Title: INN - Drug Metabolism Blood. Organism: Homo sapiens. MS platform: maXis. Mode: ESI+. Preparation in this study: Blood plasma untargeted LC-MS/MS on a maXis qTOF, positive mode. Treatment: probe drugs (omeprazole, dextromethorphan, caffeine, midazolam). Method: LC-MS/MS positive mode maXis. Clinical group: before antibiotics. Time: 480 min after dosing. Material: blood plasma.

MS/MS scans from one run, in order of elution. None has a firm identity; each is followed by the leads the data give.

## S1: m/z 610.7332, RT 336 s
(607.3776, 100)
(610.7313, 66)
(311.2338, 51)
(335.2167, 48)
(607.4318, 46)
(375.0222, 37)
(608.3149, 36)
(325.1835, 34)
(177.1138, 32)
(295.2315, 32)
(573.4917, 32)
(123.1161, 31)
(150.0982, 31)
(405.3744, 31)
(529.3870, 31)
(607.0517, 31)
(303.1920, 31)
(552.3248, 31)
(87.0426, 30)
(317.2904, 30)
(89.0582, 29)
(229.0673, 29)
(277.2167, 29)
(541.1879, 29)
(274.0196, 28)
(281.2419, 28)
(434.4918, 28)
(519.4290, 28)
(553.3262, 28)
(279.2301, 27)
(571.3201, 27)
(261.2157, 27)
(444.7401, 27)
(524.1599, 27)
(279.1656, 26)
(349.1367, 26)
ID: Small ions: 89.0582 C4H9O2+, 87.0426 C4H7O2+. Often a marker: 89.0582 (polyethylene glycol unit); isomers are possible.

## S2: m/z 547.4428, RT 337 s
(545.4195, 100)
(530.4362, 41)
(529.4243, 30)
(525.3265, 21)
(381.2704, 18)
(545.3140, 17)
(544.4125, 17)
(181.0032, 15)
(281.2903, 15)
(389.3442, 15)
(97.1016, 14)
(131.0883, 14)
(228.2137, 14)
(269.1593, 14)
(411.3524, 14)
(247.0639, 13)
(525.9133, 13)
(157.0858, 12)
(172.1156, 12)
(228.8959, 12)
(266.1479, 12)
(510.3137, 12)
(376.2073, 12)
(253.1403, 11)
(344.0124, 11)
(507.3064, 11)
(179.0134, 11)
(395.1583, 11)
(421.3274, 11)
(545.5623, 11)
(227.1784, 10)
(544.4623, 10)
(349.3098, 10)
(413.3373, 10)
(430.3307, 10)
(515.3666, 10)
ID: Tentative composition C34H59O5+. A better scan would help confirm this.

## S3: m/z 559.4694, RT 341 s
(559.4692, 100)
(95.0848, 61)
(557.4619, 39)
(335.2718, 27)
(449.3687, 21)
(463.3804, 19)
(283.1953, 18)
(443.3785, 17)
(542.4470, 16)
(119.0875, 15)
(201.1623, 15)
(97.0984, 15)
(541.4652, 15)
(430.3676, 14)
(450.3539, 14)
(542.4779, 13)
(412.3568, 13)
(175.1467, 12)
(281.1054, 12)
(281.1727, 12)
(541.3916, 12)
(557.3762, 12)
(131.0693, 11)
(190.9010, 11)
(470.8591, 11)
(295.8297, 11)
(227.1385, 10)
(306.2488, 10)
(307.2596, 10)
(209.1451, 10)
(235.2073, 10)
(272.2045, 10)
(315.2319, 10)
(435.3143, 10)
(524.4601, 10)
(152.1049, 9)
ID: Tentative composition C36H63O4+. A better scan would help confirm this.
